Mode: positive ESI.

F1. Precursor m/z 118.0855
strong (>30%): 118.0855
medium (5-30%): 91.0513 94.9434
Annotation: Best ion formula, uncertain: C5H12NO2+. This scan alone may not settle the call. Eluted at 9.8 min.

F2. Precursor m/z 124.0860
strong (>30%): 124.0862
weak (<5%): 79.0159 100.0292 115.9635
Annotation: The ion is C6H10N3+. This scan alone may not settle the call. Eluted at 9.9 min.

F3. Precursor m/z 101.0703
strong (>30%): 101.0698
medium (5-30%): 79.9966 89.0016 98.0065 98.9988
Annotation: Best ion formula, uncertain: C4H9N2O+. This scan alone may not settle the call. Eluted at 10.0 min.

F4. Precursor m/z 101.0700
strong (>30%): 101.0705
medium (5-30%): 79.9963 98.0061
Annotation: Best ion formula, uncertain: C4H9N2O+. This scan alone may not settle the call. Eluted at 10.0 min.

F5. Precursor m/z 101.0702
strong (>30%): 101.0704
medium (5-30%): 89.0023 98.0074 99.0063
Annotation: Best ion formula, uncertain: C4H9N2O+. This scan alone may not settle the call. Eluted at 10.1 min.

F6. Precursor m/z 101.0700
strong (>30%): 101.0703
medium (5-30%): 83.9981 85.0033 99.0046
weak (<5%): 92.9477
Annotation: Best ion formula, uncertain: C4H9N2O+. This scan alone may not settle the call. Eluted at 10.1 min.

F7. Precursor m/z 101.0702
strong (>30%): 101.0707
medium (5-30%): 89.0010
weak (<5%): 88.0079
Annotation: Best ion formula, uncertain: C4H9N2O+. Eluted at 10.1 min.

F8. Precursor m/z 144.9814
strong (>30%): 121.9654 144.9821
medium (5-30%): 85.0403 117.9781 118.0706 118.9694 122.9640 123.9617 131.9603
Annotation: Reads as inorganic or metal-containing ion. Confidence 0.80. Eluted at 10.1 min.

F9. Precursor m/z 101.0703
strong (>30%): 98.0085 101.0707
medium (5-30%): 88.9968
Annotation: Best ion formula, uncertain: C4H9N2O+. This scan alone may not settle the call. Eluted at 10.2 min.

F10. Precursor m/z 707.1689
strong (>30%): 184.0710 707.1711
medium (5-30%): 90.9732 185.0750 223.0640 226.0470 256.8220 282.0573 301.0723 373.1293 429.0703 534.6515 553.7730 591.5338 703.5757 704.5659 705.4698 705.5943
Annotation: No formula scored well. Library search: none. Eluted at 10.3 min.

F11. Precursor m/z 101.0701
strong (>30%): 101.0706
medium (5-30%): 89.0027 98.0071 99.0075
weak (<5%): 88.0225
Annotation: Best ion formula, uncertain: C4H9N2O+. This scan alone may not settle the call. Eluted at 10.4 min.

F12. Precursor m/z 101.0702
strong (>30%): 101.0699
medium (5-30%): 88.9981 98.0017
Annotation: Best ion formula, uncertain: C4H9N2O+. This scan alone may not settle the call. Eluted at 10.6 min.

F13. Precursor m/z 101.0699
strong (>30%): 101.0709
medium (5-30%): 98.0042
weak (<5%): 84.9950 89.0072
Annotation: Best ion formula, uncertain: C4H9N2O+. This scan alone may not settle the call. Eluted at 10.6 min.

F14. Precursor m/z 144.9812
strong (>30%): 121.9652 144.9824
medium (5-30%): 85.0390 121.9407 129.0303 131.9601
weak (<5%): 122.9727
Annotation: Reads as inorganic or metal-containing ion. Confidence 0.80. Eluted at 10.7 min.

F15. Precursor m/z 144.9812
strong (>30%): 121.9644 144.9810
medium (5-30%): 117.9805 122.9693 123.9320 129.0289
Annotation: Best ion formula, uncertain: C2H7ClO3P+. Much of the strong signal is not assigned to this ion. Eluted at 10.7 min.

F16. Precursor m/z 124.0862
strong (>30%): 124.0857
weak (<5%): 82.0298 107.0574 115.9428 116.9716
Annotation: Best ion formula, uncertain: C6H10N3+. Eluted at 10.8 min.

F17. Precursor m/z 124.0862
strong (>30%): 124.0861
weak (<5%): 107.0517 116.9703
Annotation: The ion is C6H10N3+. This scan alone may not settle the call. Eluted at 10.8 min.

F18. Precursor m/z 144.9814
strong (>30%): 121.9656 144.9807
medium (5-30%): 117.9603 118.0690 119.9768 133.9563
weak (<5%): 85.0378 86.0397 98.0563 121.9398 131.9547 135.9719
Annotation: Best ion formula, uncertain: C2H7ClO3P+. This scan alone may not settle the call. Much of the strong signal is not assigned to this ion. Eluted at 11.2 min.

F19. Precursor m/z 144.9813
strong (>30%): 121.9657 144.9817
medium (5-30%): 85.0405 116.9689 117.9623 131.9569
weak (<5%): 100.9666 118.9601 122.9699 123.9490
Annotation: Best ion formula, uncertain: C2H7ClO3P+. This scan alone may not settle the call. Much of the strong signal is not assigned to this ion. Eluted at 11.3 min.

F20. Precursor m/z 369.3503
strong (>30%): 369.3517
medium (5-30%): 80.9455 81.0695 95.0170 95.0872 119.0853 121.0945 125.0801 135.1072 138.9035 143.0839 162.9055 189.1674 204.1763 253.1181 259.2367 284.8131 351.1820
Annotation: The ion is C27H45+. This scan alone may not settle the call. Eluted at 11.6 min.

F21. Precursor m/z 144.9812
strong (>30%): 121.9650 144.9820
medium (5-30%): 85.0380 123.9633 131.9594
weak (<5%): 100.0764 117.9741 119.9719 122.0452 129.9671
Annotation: Reads as inorganic or metal-containing ion. Confidence 0.80. Eluted at 11.8 min.

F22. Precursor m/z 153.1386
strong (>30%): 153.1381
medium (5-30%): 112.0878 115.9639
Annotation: Best ion formula, uncertain: C9H17N2+. This scan alone may not settle the call. Eluted at 12.0 min.

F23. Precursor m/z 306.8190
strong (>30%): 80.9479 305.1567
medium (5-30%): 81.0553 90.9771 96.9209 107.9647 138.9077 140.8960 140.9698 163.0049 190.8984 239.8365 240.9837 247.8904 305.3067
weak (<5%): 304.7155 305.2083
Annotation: Reads as inorganic or metal-containing ion. Confidence 0.80. Eluted at 12.1 min.

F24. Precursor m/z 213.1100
strong (>30%): 213.1098 [C10H14N4Na+ precursor]
medium (5-30%): 85.0475 130.9296 172.0856 [C10H10N3+ (H4NNa lost)]
weak (<5%): 195.2024
Annotation: Best ion formula, uncertain: C10H14N4Na+. This scan alone may not settle the call. Confidence 0.66. Eluted at 12.1 min.
Ranked candidates for C10H14N4 [M+Na]+: 6-pyrrolidin-1-ylpyridine-3-carboximidamide, N=C(N)c1ccc(N2CCCC2)nc1: 29%; not listed: 71%

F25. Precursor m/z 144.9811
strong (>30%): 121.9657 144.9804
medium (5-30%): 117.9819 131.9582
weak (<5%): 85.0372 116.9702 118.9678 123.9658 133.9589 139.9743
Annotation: Reads as inorganic or metal-containing ion. Confidence 0.80. Eluted at 12.3 min.

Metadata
Organism or sample type: Mus musculus
MS platform: maXis
Preparation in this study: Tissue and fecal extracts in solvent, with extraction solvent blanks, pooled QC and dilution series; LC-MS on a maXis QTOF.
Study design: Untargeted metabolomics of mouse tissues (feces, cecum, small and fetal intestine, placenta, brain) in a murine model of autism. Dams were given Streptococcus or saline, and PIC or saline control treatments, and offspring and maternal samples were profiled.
Title: CalTech murine model autism study
